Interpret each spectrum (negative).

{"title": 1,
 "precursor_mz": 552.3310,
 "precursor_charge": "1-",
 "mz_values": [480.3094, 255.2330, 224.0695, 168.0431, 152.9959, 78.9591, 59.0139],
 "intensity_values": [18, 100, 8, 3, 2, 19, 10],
 "annotation": ["C23H47NO7P-", "C16H31O2-", "C7H15NO5P-", "", "", "O3P-", "C2H3O2-"]}
ID: A weak lead: PC 18:0;O, C26H52NO9P, [M-H]-. RT = 3.9 min Collision energy 77.

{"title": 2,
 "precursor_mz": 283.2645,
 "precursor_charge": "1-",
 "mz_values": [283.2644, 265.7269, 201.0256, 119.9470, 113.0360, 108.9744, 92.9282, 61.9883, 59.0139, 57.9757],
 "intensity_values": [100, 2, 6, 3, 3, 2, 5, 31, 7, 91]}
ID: The ion is C18H35O2-. Much of the strong signal is not assigned to this ion. RT = 3.9 min Collision energy 77.

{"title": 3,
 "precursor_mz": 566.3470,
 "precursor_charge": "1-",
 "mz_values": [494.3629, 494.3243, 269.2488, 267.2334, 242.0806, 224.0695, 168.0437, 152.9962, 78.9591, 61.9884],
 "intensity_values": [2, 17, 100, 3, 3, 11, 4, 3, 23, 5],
 "annotation": ["", "C24H49NO7P-", "C17H33O2-", "", "", "C7H15NO5P-", "", "", "O3P-", ""]}
ID: A weak lead: PC 19:0;O, C27H54NO9P, [M-H]-. RT = 3.9 min Collision energy 77.

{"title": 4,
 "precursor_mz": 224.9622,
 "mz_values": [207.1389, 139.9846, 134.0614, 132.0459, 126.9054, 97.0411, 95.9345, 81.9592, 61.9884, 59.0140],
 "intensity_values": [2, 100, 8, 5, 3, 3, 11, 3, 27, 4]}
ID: Reads as inorganic or metal-containing ion. The spectrum may be mixed. RT = 3.9 min Collision energy 77.

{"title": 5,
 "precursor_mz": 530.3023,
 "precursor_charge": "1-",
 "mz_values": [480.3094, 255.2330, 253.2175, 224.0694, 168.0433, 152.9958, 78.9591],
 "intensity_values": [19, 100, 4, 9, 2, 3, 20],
 "annotation": ["", "C16H31O2-", "C16H29O2-", "", "", "", ""]}
ID: Probably LPC 16:0, C24H50NO7P, as [M+Cl]-. RT = 3.9 min Collision energy 77.

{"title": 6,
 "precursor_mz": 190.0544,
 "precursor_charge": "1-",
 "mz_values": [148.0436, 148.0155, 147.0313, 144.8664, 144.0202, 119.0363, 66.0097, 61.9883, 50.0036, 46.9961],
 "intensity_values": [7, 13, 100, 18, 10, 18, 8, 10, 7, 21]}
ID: The ion is C7H12NO3S-. The spectrum may be mixed. RT = 4.0 min Collision energy 77.

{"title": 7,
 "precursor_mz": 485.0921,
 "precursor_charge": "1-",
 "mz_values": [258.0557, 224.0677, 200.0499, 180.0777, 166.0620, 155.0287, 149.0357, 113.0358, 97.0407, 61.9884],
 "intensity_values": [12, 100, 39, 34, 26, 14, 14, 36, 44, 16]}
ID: Probably not a sample metabolite as such: magnesium adduct ion, MgC17H22N4O9Cl-. RT = 4.1 min Collision energy 77.

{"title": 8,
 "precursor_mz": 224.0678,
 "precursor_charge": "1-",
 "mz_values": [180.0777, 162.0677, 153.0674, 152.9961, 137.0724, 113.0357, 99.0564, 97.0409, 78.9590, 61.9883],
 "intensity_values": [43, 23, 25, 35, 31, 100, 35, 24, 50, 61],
 "annotation": ["C8H10N3O2-", "C8H8N3O-", "C7H9N2O2-", "", "C7H9N2O-", "C4H5N2O2-", "C4H7N2O-", "C4H5N2O-", "", ""]}
ID: The ion is C9H10N3O4-. A better scan would help confirm this. RT = 4.1 min Collision energy 77.

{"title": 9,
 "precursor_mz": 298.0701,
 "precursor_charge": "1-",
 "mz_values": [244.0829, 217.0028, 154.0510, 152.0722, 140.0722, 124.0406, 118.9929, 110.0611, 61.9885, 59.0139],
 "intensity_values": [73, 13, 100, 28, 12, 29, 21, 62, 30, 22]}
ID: Low-mass fragments fit 154.0510 C7H8NO3-, 152.0722 C8H10NO2-, 140.0722 C7H10NO2-, 124.0406 C6H6NO2-, 110.0611 C6H8NO-, 59.0139 C2H3O2-. Tentative formulas, best first: C10H17ClNO7-, score 0.46. RT = 4.1 min Collision energy 77.

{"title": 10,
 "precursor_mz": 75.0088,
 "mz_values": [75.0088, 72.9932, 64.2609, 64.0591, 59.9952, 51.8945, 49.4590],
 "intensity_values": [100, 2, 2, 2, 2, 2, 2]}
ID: C2H3O3-; most likely C2H4O3 as [M-H]-. No structure assigned. RT = 4.1 min Collision energy 77.

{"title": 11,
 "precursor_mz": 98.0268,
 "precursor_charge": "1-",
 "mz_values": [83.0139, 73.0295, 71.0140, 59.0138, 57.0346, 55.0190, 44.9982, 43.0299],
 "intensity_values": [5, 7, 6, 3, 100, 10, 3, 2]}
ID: Low-mass fragments fit 71.0140 C3H3O2-. RT = 4.2 min Collision energy 77.

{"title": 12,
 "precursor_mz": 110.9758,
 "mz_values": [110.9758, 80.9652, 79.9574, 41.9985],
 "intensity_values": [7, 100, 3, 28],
 "annotation": ["CH3O4S- precursor", "HO3S-", "", ""]}
ID: Likely Hydroxymethanesulfonic acid, O=S(=O)(O)CO (CH4O4S, [M-H]-). Class: Organic sulfonic acids and derivatives. RT = 4.2 min Collision energy 77.
Candidates for CH4O4S [M-H]-, with the chance of each: Hydroxymethanesulfonic acid, O=S(=O)(O)CO, p=78%; something else, p=22%

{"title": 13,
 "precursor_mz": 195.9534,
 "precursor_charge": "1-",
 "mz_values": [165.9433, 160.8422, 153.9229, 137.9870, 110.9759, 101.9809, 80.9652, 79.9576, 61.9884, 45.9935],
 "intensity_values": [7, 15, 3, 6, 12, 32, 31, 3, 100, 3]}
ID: Reads as inorganic or metal-containing ion. RT = 4.2 min Collision energy 77.

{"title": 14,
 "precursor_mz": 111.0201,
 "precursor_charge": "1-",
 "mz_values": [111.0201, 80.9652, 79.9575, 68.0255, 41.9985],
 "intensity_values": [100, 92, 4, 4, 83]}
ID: C4H3N2O2-; most likely C4H4N2O2 as [M-H]-. No structure assigned. The spectrum may be mixed. RT = 4.2 min Collision energy 77.

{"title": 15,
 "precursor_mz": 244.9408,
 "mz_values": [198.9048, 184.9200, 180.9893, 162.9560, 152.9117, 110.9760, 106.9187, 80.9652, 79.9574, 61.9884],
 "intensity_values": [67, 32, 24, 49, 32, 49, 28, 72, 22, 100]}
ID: Reads as inorganic or metal-containing ion. RT = 4.2 min Collision energy 77.

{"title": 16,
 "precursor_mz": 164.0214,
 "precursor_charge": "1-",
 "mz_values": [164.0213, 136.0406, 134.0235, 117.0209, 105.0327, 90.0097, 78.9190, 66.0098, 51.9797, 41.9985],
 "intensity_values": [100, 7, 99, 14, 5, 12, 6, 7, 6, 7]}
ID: The ion is C5H2N5O2-. The spectrum may be mixed. RT = 4.2 min Collision energy 77.

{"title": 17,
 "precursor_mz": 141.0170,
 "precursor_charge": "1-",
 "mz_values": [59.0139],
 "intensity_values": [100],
 "annotation": ["C2H3O2-"]}
ID: The ion is C4H6NaO4-. Another ion of the same compound would help confirm this. RT = 4.2 min Collision energy 77.

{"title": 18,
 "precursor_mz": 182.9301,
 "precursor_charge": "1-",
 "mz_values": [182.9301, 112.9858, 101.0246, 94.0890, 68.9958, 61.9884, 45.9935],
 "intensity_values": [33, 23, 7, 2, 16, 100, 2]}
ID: Reads as inorganic or metal-containing ion. RT = 4.2 min Collision energy 77.

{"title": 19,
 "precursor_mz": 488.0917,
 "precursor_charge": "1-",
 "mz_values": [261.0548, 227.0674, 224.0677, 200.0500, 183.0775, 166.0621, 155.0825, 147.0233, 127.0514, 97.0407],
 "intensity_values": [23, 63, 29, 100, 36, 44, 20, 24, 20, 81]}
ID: Low-mass fragments fit 155.0825 C7H11N2O2-, 127.0514 C5H7N2O2-, 97.0407 C4H5N2O-. Tentative formulas, best first: C17H22N5O8S2-, score 0.29. RT = 4.3 min Collision energy 77.

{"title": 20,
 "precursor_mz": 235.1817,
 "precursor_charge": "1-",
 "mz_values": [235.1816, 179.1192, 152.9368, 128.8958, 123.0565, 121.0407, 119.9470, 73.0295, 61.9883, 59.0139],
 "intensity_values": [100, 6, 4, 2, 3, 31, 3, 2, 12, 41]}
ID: Mass differences fit C4H8 to 179.1192. Low-mass fragments fit 123.0565 C6H7N2O-. RT = 4.3 min Collision energy 77.

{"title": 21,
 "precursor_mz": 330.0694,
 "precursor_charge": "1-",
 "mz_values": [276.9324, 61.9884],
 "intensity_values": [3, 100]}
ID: Unassigned. RT = 4.3 min Collision energy 77.

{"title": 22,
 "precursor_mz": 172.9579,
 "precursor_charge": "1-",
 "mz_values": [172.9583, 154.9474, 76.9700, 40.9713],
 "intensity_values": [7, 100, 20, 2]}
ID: Reads as inorganic or metal-containing ion. RT = 4.3 min Collision energy 77.

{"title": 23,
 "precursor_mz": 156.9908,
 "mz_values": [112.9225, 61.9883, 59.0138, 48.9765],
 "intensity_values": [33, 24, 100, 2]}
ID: Mass differences fit H3PO4 to 59.0138. Low-mass fragments fit 59.0138 C2H3O2-. The spectrum may be mixed. RT = 4.4 min Collision energy 77.

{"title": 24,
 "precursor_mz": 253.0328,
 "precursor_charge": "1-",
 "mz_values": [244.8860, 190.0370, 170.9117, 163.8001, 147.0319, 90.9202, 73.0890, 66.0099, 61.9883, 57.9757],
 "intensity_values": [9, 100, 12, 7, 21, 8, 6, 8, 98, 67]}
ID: Tentative formulas, best first: C7H13N2O4S2-, score 0.09. RT = 4.4 min Collision energy 77.

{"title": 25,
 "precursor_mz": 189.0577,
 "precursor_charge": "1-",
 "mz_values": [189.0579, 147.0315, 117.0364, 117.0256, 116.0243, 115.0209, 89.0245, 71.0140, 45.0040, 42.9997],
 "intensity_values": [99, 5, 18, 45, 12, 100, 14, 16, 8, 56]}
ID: Mass differences fit C6H10O4 to 42.9997. Low-mass fragments fit 89.0245 C3H5O3-, 71.0140 C3H3O2-. The spectrum may be mixed. RT = 4.4 min Collision energy 77.

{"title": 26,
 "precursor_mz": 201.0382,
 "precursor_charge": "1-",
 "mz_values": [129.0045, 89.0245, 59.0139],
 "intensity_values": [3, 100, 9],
 "annotation": ["", "C3H5O3-", "C2H3O2-"]}
ID: C6H10NaO6-; most likely C6H12O6 as [M+Na-2H]-. No structure assigned. Another ion of the same compound would help confirm this. RT = 4.4 min Collision energy 77.

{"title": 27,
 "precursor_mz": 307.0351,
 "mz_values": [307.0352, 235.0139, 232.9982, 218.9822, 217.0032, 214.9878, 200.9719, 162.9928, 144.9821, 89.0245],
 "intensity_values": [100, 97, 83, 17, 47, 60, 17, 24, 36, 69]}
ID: Mass differences fit C6H10O5 to 144.9821. Tentative formulas, best first: C7H17O9P2-, score 0.80. If C7H17O9P2-: peaks explained: 235.0139 C4H13O7P2-, 232.9982 C4H11O7P2-, 218.9822 C3H9O7P2-, 217.0032 C4H11O6P2-, 214.9878 C4H9O6P2-, 200.9719 C3H7O6P2-, 162.9928 CH9O5P2-, 144.9821 CH7O4P2-, 89.0245 C3H5O3-. RT = 4.4 min Collision energy 77.

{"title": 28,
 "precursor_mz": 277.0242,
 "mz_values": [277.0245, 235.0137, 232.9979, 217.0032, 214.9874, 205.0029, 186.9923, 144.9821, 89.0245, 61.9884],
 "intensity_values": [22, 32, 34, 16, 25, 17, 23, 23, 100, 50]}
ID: Mass differences fit C2H2O to 235.0137, C2H4O2 to 217.0032, C5H8O4 to 144.9821. Low-mass fragments fit 89.0245 C3H5O3-. Commonly read as 89.0245 (lactate), though other structures fit. RT = 4.4 min Collision energy 77.

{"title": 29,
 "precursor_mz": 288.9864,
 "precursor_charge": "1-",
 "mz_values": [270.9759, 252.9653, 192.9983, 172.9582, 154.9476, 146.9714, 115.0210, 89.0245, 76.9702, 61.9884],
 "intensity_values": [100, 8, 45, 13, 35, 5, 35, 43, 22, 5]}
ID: Mass differences fit H2O to 270.9759. Low-mass fragments fit 89.0245 C3H5O3-. Commonly read as 89.0245 (lactate), though other structures fit. RT = 4.4 min Collision energy 77.

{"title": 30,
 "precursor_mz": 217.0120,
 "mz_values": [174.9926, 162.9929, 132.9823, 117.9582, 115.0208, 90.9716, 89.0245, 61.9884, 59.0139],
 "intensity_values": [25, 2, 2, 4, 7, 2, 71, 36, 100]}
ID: Low-mass fragments fit 89.0245 C3H5O3-, 59.0139 C2H3O2-. Commonly read as 89.0245 (lactate), though other structures fit. The spectrum may be mixed. RT = 4.4 min Collision energy 77.

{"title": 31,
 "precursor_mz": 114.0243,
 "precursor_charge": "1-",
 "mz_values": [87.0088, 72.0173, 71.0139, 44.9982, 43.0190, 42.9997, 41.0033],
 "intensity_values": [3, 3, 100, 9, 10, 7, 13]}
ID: Not annotated. RT = 4.4 min Collision energy 77.

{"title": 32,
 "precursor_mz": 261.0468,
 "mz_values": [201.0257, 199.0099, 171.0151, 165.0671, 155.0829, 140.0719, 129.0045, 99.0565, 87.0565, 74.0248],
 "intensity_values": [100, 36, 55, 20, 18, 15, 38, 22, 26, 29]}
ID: Mass differences fit C2H4O2 to 201.0257, C5H8O4 to 129.0045. Low-mass fragments fit 74.0248 C2H4NO2-. Commonly read as 74.0248 (glycinate), though other structures fit. The spectrum may be mixed. RT = 4.4 min Collision energy 77.

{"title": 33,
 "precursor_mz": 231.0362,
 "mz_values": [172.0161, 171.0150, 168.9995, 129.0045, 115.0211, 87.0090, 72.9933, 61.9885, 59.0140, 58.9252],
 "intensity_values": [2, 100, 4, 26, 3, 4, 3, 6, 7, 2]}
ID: Mass differences fit C2H4O2 to 171.0150. RT = 4.5 min Collision energy 77.

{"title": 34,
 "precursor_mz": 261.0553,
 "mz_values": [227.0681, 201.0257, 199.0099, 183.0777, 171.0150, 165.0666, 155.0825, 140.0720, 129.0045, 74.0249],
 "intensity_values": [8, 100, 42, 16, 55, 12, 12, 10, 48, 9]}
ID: C9H13N2O5S-; most likely C9H14N2O5S as [M-H]-. No structure assigned. Much of the strong signal is not assigned to this ion. RT = 4.5 min Collision energy 77.

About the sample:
Sample origin: Mus musculus
Acquired on: Thermo orbitrap exploris 240
Genotype: control (empty vector)
Time: 2 h
Treatment: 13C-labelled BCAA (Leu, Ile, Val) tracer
Material: differentiated brown adipocytes
Run details: chromatography: HILIC; ACQUITY UPLC BEH Amide (100 × 2.1mm, 1.7um); Cell
Data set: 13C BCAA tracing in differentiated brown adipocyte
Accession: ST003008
